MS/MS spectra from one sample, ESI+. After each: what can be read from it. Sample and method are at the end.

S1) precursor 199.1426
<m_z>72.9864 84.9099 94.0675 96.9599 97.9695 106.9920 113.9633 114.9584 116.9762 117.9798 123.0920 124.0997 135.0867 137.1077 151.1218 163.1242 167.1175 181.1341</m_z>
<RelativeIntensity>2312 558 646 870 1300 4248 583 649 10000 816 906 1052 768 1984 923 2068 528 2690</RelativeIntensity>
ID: Neutral losses: H2O to 181.1341, 2 H2O to 163.1242. Main product ions: 181.1341 C10H17N2O+, 137.1077 C8H13N2+. C10H19N2O2+; most likely C10H18N2O2 as [M+H]+. No structure assigned. Some main peaks are unassigned, so the spectrum may be mixed. RT = 6.1 min

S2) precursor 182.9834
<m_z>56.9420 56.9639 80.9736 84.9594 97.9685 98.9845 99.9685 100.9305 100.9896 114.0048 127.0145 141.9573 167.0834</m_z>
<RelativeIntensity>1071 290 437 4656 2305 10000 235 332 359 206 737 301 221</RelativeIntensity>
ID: Reads as inorganic or metal-containing ion. Estimated probability 0.80. RT = 6.1 min

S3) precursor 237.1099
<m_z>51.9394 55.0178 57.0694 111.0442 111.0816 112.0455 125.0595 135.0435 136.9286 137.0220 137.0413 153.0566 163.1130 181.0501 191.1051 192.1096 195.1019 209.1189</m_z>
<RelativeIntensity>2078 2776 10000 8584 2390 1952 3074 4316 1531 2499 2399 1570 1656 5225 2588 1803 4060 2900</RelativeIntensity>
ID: Neutral losses: C2H2O to 195.1019, C4H8 to 181.0501. The ion is C13H17O4+. A better scan would help confirm this. Estimated probability 0.96. RT = 6.2 min

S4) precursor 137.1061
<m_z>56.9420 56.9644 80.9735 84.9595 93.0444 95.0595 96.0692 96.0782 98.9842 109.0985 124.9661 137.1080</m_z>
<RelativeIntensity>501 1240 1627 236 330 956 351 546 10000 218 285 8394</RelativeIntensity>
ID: Tentative composition C8H13N2+. Some main peaks are unassigned, so the spectrum may be mixed. RT = 6.2 min

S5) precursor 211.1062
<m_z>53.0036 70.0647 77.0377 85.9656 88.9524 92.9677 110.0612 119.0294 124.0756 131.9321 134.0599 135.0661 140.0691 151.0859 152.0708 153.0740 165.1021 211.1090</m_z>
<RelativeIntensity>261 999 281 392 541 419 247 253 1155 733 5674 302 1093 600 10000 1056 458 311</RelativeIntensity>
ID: Tentative composition C10H15N2O3+. A better scan would help confirm this. Estimated probability 0.86. RT = 6.2 min

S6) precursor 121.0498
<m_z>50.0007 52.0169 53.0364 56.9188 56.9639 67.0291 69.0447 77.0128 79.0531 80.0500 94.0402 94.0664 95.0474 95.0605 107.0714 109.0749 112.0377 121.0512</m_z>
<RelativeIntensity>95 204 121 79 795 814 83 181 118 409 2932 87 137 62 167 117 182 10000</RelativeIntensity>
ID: Neutral losses: HCN to 94.0402. Tentatively Purine, c1ncc2nc[nH]c2n1 (C5H4N4, [M+H]+). Estimated probability 0.70. RT = 6.3 min.
Candidates for C5H4N4 [M+H]+, with the chance of each: Purine, c1ncc2nc[nH]c2n1 (0.70); 2,4,7,8-tetrazabicyclo[4.2.1]nona-1(8),2,4,6(9)-tetraene, C1=NC=Nc2cc1[nH]n2 (0.03); not listed (0.27)

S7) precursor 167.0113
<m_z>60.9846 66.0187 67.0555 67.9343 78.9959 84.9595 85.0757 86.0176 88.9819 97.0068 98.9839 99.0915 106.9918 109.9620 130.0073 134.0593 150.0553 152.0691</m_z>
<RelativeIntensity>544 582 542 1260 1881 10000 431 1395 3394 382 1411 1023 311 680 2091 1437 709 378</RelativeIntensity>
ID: Reads as inorganic or metal-containing ion. Estimated probability 0.80. RT = 6.3 min

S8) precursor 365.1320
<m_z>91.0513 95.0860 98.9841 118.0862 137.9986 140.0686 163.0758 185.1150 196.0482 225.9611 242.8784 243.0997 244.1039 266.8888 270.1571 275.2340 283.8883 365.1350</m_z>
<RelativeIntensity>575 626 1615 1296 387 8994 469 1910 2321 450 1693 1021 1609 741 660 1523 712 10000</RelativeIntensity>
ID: Fragments with one fitting formula: 118.0862 C5H12NO2+, 95.0860 C7H11+. Formula: undetermined. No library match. RT = 6.3 min

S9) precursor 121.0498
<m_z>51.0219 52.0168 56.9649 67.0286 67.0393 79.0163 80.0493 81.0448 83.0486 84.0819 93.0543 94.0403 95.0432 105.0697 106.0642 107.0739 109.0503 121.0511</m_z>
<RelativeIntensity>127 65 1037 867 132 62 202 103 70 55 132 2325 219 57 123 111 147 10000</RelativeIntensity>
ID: Neutral losses: HCN to 94.0403. Tentatively Purine, c1ncc2nc[nH]c2n1 (C5H4N4, [M+H]+). Estimated probability 0.70. RT = 6.3 min.
Candidates for C5H4N4 [M+H]+, with the chance of each: Purine, c1ncc2nc[nH]c2n1 (0.70); 2,4,7,8-tetrazabicyclo[4.2.1]nona-1(8),2,4,6(9)-tetraene, C1=NC=Nc2cc1[nH]n2 (0.03); not listed (0.27)

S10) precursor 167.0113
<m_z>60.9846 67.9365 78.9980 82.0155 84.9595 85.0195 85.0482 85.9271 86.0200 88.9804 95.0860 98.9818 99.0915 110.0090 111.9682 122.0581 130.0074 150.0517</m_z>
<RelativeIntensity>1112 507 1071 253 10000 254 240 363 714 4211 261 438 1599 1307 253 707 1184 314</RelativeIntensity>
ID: Reads as inorganic or metal-containing ion. Estimated probability 0.80. RT = 6.3 min

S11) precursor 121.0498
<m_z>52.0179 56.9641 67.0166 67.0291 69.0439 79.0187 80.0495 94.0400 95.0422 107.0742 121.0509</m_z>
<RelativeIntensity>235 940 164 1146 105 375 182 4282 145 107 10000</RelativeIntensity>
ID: Neutral losses: HCN to 94.0400. Main product ions: 94.0400 C4H4N3+, 67.0291 C3H3N2+, 52.0179 C3H2N+. Likely Purine, c1ncc2nc[nH]c2n1 (C5H4N4, [M+H]+). Estimated probability 0.70. RT = 6.4 min.
Candidates for C5H4N4 [M+H]+, with the chance of each: Purine, c1ncc2nc[nH]c2n1 (0.70); 2,4,7,8-tetrazabicyclo[4.2.1]nona-1(8),2,4,6(9)-tetraene, C1=NC=Nc2cc1[nH]n2 (0.03); not listed (0.27)

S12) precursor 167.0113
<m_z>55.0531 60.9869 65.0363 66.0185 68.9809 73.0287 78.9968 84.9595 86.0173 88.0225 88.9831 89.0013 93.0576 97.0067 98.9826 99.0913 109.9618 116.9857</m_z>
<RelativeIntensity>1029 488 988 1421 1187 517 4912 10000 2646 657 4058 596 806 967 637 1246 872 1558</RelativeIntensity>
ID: Reads as inorganic or metal-containing ion. Estimated probability 0.80. RT = 6.4 min

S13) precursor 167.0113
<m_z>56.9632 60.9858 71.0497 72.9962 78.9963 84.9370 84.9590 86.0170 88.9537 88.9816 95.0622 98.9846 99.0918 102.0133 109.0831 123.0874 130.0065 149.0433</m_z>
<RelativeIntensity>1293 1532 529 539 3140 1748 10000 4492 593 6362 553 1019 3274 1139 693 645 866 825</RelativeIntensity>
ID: Reads as inorganic or metal-containing ion. Estimated probability 0.80. RT = 6.4 min

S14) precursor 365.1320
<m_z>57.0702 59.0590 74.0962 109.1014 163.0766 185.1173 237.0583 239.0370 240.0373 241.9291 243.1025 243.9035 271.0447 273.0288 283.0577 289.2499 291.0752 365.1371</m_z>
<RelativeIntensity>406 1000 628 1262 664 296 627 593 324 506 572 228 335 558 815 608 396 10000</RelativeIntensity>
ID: Fragments with one fitting formula: 109.1014 C8H13+, 74.0962 C4H12N+, 57.0702 C4H9+. Formula: undetermined. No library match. RT = 6.4 min

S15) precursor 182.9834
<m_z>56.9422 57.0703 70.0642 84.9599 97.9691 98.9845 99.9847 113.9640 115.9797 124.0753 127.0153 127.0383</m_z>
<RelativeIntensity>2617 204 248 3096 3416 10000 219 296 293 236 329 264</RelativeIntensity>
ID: Reads as inorganic or metal-containing ion. Estimated probability 0.80. RT = 6.5 min

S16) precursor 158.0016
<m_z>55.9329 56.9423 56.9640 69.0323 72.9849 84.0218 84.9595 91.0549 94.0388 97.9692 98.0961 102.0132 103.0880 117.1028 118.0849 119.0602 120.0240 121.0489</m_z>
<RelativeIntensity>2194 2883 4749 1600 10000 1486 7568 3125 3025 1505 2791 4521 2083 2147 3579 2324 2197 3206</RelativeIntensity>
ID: Formula: undetermined. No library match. RT = 6.5 min

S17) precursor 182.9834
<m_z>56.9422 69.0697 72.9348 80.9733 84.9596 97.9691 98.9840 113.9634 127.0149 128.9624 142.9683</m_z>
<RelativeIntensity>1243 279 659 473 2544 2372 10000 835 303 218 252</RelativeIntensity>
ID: Reads as inorganic or metal-containing ion. Estimated probability 0.80. RT = 6.5 min

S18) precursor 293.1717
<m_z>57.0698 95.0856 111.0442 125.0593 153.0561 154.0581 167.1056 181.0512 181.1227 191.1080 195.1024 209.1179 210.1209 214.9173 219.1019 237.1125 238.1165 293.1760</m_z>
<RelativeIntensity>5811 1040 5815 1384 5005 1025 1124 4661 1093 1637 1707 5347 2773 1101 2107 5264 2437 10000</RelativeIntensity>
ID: Neutral losses: C4H8 to 237.1125. Tentative composition C17H25O4+. A better scan would help confirm this. Estimated probability 0.85. RT = 6.6 min

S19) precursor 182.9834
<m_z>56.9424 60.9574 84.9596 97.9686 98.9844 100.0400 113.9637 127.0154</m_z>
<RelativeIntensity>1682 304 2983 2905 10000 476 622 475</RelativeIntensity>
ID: Reads as inorganic or metal-containing ion. Estimated probability 0.80. RT = 6.6 min

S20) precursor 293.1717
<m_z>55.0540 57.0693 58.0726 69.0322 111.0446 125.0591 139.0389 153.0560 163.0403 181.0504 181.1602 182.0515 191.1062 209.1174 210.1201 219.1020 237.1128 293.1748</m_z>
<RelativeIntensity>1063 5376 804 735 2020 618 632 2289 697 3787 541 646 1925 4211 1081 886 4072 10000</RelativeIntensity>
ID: Neutral losses: C4H8 to 237.1128. Tentative composition C17H25O4+. A better scan would help confirm this. Estimated probability 0.83. RT = 6.6 min

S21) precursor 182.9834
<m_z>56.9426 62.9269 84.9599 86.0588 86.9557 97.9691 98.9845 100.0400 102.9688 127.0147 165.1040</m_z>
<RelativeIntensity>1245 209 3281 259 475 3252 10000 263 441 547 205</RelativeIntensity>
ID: Reads as inorganic or metal-containing ion. Estimated probability 0.80. RT = 6.6 min

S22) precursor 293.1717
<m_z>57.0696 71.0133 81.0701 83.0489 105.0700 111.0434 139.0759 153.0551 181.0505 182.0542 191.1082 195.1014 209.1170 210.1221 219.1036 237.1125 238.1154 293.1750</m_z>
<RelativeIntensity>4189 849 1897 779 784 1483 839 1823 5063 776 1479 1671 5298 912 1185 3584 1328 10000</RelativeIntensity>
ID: Neutral losses: C4H8 to 237.1125. Tentative composition C17H25O4+. A better scan would help confirm this. Estimated probability 0.81. RT = 6.7 min

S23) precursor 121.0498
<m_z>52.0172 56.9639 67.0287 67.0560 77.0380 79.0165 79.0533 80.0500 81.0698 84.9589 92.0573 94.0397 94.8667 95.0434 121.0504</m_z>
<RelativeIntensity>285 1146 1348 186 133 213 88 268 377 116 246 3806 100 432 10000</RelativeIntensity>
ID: Neutral losses: HCN to 94.0397. Assigned ions: 94.0397 C4H4N3+, 67.0287 C3H3N2+. Likely Purine, c1ncc2nc[nH]c2n1 (C5H4N4, [M+H]+). Estimated probability 0.70. RT = 6.7 min.
Candidates for C5H4N4 [M+H]+, with the chance of each: Purine, c1ncc2nc[nH]c2n1 (0.70); 2,4,7,8-tetrazabicyclo[4.2.1]nona-1(8),2,4,6(9)-tetraene, C1=NC=Nc2cc1[nH]n2 (0.03); not listed (0.27)

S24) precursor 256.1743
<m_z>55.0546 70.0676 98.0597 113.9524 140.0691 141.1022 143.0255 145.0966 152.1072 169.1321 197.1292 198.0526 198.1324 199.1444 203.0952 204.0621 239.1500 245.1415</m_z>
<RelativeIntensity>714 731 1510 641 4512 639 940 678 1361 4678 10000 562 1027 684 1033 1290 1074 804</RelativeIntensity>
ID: Neutral losses: NH3 to 239.1500. Tentative composition C11H22N5O2+. Likely class: Carboxylic acids and derivatives. Estimated probability 0.57. RT = 6.8 min.
Candidates for C11H21N5O2 [M+H]+, with the chance of each: CC(C)C1NC(=O)C(CCCNC(=N)N)NC1=O (in silico) (0.08); NC(N)=NCCCCNC(=O)C1CCCN1C=O (0.07); not listed (0.85)

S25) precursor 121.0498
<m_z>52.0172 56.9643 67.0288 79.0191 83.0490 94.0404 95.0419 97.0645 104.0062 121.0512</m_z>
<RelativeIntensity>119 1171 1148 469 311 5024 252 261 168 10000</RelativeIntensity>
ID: Neutral losses: HCN to 94.0404. Tentative composition C5H5N4+. A better scan would help confirm this. Estimated probability 0.76. RT = 6.8 min.
Candidates for C5H4N4 [M+H]+, with the chance of each: Purine, c1ncc2nc[nH]c2n1 (0.26); 2-(1H-azirin-2-yl)-1,3,5-triazine, C1=C(c2ncncn2)N1 (0.03); not listed (0.71)

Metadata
Organism or sample type: Streptomyces sp.
Strain: CBMAI 2043
Material: culture broth
Data set: Endophytic Streptomyces sp. CBMAI 2043
Keywords: Streptomyces, endophytic, Citrus
